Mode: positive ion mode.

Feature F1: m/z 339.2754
{55.055=4(C4H7+) 69.071=4(C5H9+) 81.070=6(C6H9+) 83.086=7(C6H11+) 95.086=5(C7H11+) 100.113=13(C6H14N+) 105.070=4(C8H9+) 117.138=6(C6H17N2+) 119.086=6(C9H11+) 121.101=5(C9H13+) 137.133=9(C10H17+) 143.118=100(C7H15N2O+) 145.102=4(C11H13+) 180.138=5(C11H18NO+) 197.165=34(C11H21N2O+) 339.275=27(precursor)}
Result: C18H35N4O2+; most likely C18H34N4O2 as [M+H]+. No structure assigned. A better scan would help confirm this. Eluted at 5.7 min.
Structure candidates for C18H34N4O2 [M+H]+, most likely first: CC1(C)CC(N=C=O)CC(C)(CNC(=O)NCCCCCCN)C1 (in silico) 15%; other 85%

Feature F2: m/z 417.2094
{117.070=5(C9H9+) 130.086=5 234.149=15 273.167=58(C12H26NaO5+) 345.188=100(C15H30NaO7+ (loss of C3H4O2)) 417.209=81(precursor)}
Result: C18H34NaO9+; most likely C18H34O9 as [M+Na]+. No structure assigned. A better scan would help confirm this. Eluted at 5.6 min.
Structure candidates for C18H34O9 [M+Na]+, most likely first: C=CCOCCOCCOCCOCCOCCOCCOCCC(=O)O 17%; other 83%

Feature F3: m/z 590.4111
{59.050=14(C3H7O+) 74.097=11 87.045=14(C4H7O2+) 89.060=100(C4H9O2+) 133.086=39(C6H13O3+) 177.112=11(C8H17O4+) 218.949=13}
Result: C27H60NO12+; most likely C27H56O12 as [M+NH4]+. No structure assigned. Eluted at 5.7 min.
Structure candidates for C27H56O12 [M+NH4]+, most likely first: CC(CO)OCC(C)OCC(C)OCC(C)OCC(C)OCCOCCOCCOCCOCCOCCO (in silico) 13%; CCC(C)COCCOCCOCCOCCOCCOCCOCCOCCOCCOCCOCCO 7%; CCCCCOCCOCCOCCOCCOCCOCCOCCOCCOCCOCCOCCO 3%; other 77%

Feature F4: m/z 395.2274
{59.050=100(C3H7O+) 74.097=6 87.044=5(C4H7O2+) 103.076=15(C5H11O2+) 131.070=44(C6H11O3+)}
Result: C18H35O9+; most likely C18H34O9 as [M+H]+. No structure assigned. Eluted at 5.7 min.

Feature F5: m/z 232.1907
{57.071=19(C4H9+ (piece *CCCC)) 70.066=15(C4H8N+) 88.076=72(C4H10NO+) 106.087=100(C4H12NO2+ (piece *N(CCO)CCO)) 127.112=4(C8H15O+ (piece *C(=O)CCCCCCC)) 171.138=36(C10H19O2+ (loss of C2H7NO)) 218.089=5 232.190=5(precursor)}
Result: [M+H]+ of C12H25NO3, probably N,N-bis(2-hydroxyethyl)octanamide, CCCCCCCC(=O)N(CCO)CCO. Eluted at 5.7 min.
Structure candidates for C12H25NO3 [M+H]+, most likely first: N,N-bis(2-hydroxyethyl)octanamide, CCCCCCCC(=O)N(CCO)CCO 77%; other 23%

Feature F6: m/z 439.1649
{74.097=6(C4H12N+) 140.107=52(C8H14NO+) 180.081=9(C13H10N+) 192.081=13(C14H10N+) 206.084=7 207.092=100(C14H11N2+) 235.098=12(C14H11N4+) 391.164=6}
Result: C22H24ClN6O2+; most likely C22H23ClN6O2 as [M+H]+. No structure assigned. Eluted at 5.4 min.
Structure candidates for C22H23ClN6O2 [M+H]+, most likely first: CC(O)CCc1nc(Cl)c(CO)n1Cc1ccc(-c2ccccc2-c2nn[nH]n2)cc1 18%; CCCC(O)c1nc(Cl)c(CO)n1Cc1ccc(-c2ccccc2-c2nn[nH]n2)cc1 5%; other 77%

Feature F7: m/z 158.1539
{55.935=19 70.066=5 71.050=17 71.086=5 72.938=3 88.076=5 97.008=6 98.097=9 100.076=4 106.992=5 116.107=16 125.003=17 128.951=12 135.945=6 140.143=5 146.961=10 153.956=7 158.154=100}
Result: Tentative composition C9H20NO+. The call may need more than this one scan. Eluted at 5.7 min.

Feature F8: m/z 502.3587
{59.050=25(C3H7O+) 74.097=14 87.044=7(C4H7O2+) 89.060=100(C4H9O2+) 117.091=5(C6H13O2+) 133.086=18(C6H13O3+) 177.113=17(C8H17O4+) 217.848=13}
Result: Tentative composition C23H52NO10+. Eluted at 5.4 min.
Structure candidates for C23H48O10 [M+NH4]+, most likely first: CCCCCOCCOCCOCCOCCOCCOCCOCCOCCOCCO 6%; COCCOCCOCCOCCOCCOCCOCCOCCOCCOC(C)(C)C (in silico) 4%; CCCCOCCOCCOCCOCCOCCOCCOCCOCCOCCOC 3%; CCC(C)COCCOCCOCCOCCOCCOCCOCCOCCOCCO 3%; CC(C)(C)OCCCOCCOCCOCCOCCOCCOCCOCCOCCO (in silico) 3%; other 81%

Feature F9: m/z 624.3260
{59.050=5(C3H7O+) 89.060=19(C4H9O2+) 123.011=100(C3H7O3S+) 141.022=8(C3H9O4S+) 167.037=11(C5H11O4S+) 211.063=4(C7H15O5S+)}
Result: C25H54NO14S+; most likely C25H50O14S as [M+NH4]+. No structure assigned. Eluted at 5.5 min.
Structure candidates for C25H50O14S [M+NH4]+, most likely first: CC(C)(C)OC(=O)COCCOCCOCCOCCOCCOCCOCCOCCOCCOS(C)(=O)=O (in silico) 15%; other 85%

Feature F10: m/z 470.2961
{59.050=15(C3H7O+) 74.097=20 87.044=6(C4H7O2+) 89.060=6(C4H9O2+) 103.039=100(C4H7O3+) 115.075=7(C6H11O2+) 117.055=12(C5H9O3+) 119.070=7(C5H11O3+) 147.065=16(C6H11O4+)}
Result: C21H44NO10+; most likely C21H40O10 as [M+NH4]+. No structure assigned. Eluted at 5.6 min.
Structure candidates for C21H40O10 [M+NH4]+, most likely first: CC(C)OC(=O)COCCOCCOCCOCCOCCOCC(=O)OC(C)(C)C (in silico) 13%; other 87%

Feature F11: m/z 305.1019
{59.050=17(C3H7O+) 147.044=4(C9H7O2+) 203.034=100(C11H7O4+) 305.101=26(precursor)}
Result: [M+H]+ of C16H16O6; a weak lead is Oxypeucedanin, CC(C)(O)C(O)COc1c2ccoc2cc2oc(=O)ccc12 or something close to it. Eluted at 5.7 min.
Structure candidates for C16H16O6 [M+H]+, most likely first: Oxypeucedanin, CC(C)(O)C(O)COc1c2ccoc2cc2oc(=O)ccc12 18%; other 82%

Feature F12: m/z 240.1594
{55.055=4(C4H7+) 107.049=10(C7H7O+) 117.070=7(C9H9+) 119.086=5(C9H11+) 159.117=53(C12H15+ (loss of CH7NO3)) 163.075=87(C10H11O2+ (piece *Cc1ccc(C(C)C(=O)O)cc1)) 177.090=13(C11H13O2+ (loss of C2H9NO)) 205.122=100(C13H17O2+ (loss of H2O + NH3))}
Result: [M+NH4]+ of C13H18O3, probably 2-Hydroxyibuprofen, CC(C(=O)O)c1ccc(CC(C)(C)O)cc1. Eluted at 5.5 min.
Structure candidates for C13H18O3 [M+NH4]+, most likely first: 2-Hydroxyibuprofen, CC(C(=O)O)c1ccc(CC(C)(C)O)cc1 81%; other 19%

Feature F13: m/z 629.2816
{144.993=21(C3H6NaO3S+) 199.094=12(C8H16NaO4+) 243.120=10(C16H19S+) 261.131=8 277.071=25 287.146=10 321.098=95 331.171=12 365.124=56(C13H26NaO8S+) 375.197=20 393.209=17 409.150=51 453.177=47(C17H34NaO10S+) 497.202=100(C19H38NaO11S+) 507.277=77(C22H44NaO11+) 515.209=13 611.267=9 629.280=57(precursor)}
Result: C25H50NaO14S+; most likely C25H50O14S as [M+Na]+. No structure assigned. Another ion of the same compound would help confirm this. Eluted at 5.5 min.

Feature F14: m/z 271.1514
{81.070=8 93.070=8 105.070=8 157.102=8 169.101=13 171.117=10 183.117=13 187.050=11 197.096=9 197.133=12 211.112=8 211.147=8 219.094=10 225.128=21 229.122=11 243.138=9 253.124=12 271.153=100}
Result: By mass alone: 171.117 C13H15+, 169.101 C13H13+, 157.102 C12H13+, 105.070 C8H9+, 93.070 C7H9+, 81.070 C6H9+. Formula: undetermined. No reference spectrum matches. Eluted at 5.4 min.

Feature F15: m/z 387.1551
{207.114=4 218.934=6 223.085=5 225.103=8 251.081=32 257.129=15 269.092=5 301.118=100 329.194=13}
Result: Formula candidates: C20H23N2O6+ (72% of fragment height). Top candidate: [M+H]+ of C20H22N2O6. If C20H23N2O6+: assigned ions: 301.118 C16H17N2O4+, 269.092 C15H13N2O3+, 257.129 C15H17N2O2+, 251.081 C15H11N2O2+, 225.103 C14H13N2O+, 207.114 C11H15N2O2+. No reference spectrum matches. Eluted at 5.3 min.

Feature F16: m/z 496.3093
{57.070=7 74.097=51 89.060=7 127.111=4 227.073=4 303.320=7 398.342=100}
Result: Composition C21H47NNaO10+; not identified further. Another ion of the same compound would help confirm this. Much of the strong signal is not assigned to this ion. Eluted at 5.7 min.

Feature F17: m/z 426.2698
{59.050=11(C3H7O+) 74.097=20 89.060=5(C4H9O2+) 103.039=100(C4H7O3+) 115.076=9(C6H11O2+)}
Result: Tentative composition C19H40NO9+. Eluted at 5.4 min.

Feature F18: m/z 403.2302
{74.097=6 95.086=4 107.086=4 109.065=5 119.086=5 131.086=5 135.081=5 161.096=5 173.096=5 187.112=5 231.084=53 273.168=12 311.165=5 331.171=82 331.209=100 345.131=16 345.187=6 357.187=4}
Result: By mass alone: 119.086 C9H11+, 109.065 C7H9O+, 74.097 C4H12N+. Formula: undetermined. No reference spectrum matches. Eluted at 5.5 min.

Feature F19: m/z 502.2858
{57.070=20(C4H9+) 59.050=17(C3H7O+) 73.029=16(C3H5O2+) 74.097=24 87.045=44(C4H7O2+) 89.060=100(C4H9O2+) 101.097=28(C6H13O+) 103.039=73(C4H7O3+) 115.039=20(C5H7O3+) 127.039=46(C6H7O3+) 131.070=15(C6H11O3+) 133.086=46(C6H13O3+) 145.122=22(C8H17O2+) 163.096=14 215.091=52(C10H15O5+) 253.128=11(C10H21O7+) 259.118=52(C12H19O6+) 277.127=11}
Result: Tentative composition C21H44NO12+. Eluted at 5.7 min.

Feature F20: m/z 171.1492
{55.055=15(C4H7+) 69.070=4(C5H9+) 72.045=98(C3H6NO+ (loss of C6H13N)) 83.086=24(C6H11+ (loss of C3H8N2O)) 89.071=100(C3H9N2O+ (loss of C6H10)) 128.062=8 143.086=15 148.977=6 156.093=17 171.149=83(precursor)}
Result: [M+H]+ of C9H18N2O; best candidate, uncertain: 3-Cyclohexyl-1,1-dimethylurea, CN(C)C(=O)NC1CCCCC1. Eluted at 5.5 min.
Structure candidates for C9H18N2O [M+H]+, most likely first: 3-Cyclohexyl-1,1-dimethylurea, CN(C)C(=O)NC1CCCCC1 54%; other 46%

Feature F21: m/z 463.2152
{74.097=11 97.065=6(C6H9O+) 105.070=5(C8H9+) 109.065=5(C7H9O+) 119.086=6(C9H11+) 137.061=5(C8H9O2+) 149.060=5(C9H9O2+) 159.117=8(C12H15+) 175.114=4 187.057=49(C6H12NaO5+) 213.073=5(C8H14NaO5+) 229.116=5 229.141=89(C10H22NaO4+) 231.084=100(C8H16NaO6+) 255.156=16(C12H24NaO4+) 257.099=8 264.985=5 275.110=14(C10H20NaO7+)}
Result: Tentative composition C19H36NaO11+. Another ion of the same compound would help confirm this. Eluted at 5.5 min.

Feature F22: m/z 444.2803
{55.055=16(C4H7+) 57.071=17(C4H9+) 73.029=33(C3H5O2+) 73.065=9(C4H9O+) 74.097=23 83.086=9(C6H11+) 87.045=13(C4H7O2+) 89.060=100(C4H9O2+) 99.044=11(C5H7O2+) 101.097=40(C6H13O+) 115.039=90(C5H7O3+) 133.086=41(C6H13O3+) 145.122=13(C8H17O2+) 151.096=18(C6H15O4+) 189.149=13(C10H21O3+) 203.091=62(C9H15O5+) 207.159=26(C10H23O4+) 277.164=10}
Result: Tentative composition C19H42NO10+. Eluted at 5.3 min.

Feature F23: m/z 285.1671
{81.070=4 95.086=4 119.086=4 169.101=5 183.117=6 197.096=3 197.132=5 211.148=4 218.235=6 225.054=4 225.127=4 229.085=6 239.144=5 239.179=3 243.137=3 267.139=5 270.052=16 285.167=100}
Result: By mass alone: 169.101 C13H13+, 119.086 C9H11+, 95.086 C7H11+, 81.070 C6H9+. Formula: undetermined. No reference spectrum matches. Eluted at 5.8 min.

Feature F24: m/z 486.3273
{59.050=26(C3H7O+) 69.034=5(C4H5O+) 73.029=15(C3H5O2+) 74.097=32 85.065=10(C5H9O+) 87.045=100(C4H7O2+) 89.060=73(C4H9O2+) 101.060=6(C5H9O2+) 103.039=8(C4H7O3+) 113.060=26(C6H9O2+) 117.055=5(C5H9O3+) 127.075=18(C7H11O2+) 131.070=8(C6H11O3+) 133.086=48(C6H13O3+) 173.116=9 219.123=40(C10H19O5+) 259.153=6 277.165=7}
Result: Tentative composition C22H48NO10+. The call may need more than this one scan. Eluted at 5.5 min.

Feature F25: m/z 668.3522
{59.050=4(C3H7O+) 89.060=20(C4H9O2+) 123.011=100(C3H7O3S+) 141.022=8(C3H9O4S+) 167.037=12(C5H11O4S+) 211.063=4(C7H15O5S+)}
Result: C27H58NO15S+; most likely C27H54O15S as [M+NH4]+. No structure assigned. Eluted at 5.6 min.
Structure candidates for C27H54O15S [M+NH4]+, most likely first: CC(C)(C)OC(=O)COCCOCCOCCOCCOCCOCCOCCOCCOCCOCCOS(C)(=O)=O (in silico) 16%; COS(=O)(=O)CCOCCOCCOCCOCCOCCOCCOCCOCCOCCOCC(=O)OC(C)(C)C (in silico) 3%; other 81%

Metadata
Source given for the study: environmental samples
Instrument: Q Exactive HF
Preparation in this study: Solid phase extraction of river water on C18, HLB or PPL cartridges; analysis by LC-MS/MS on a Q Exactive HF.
Material: river water dissolved organic matter
Extract: PPL solid phase extraction
Data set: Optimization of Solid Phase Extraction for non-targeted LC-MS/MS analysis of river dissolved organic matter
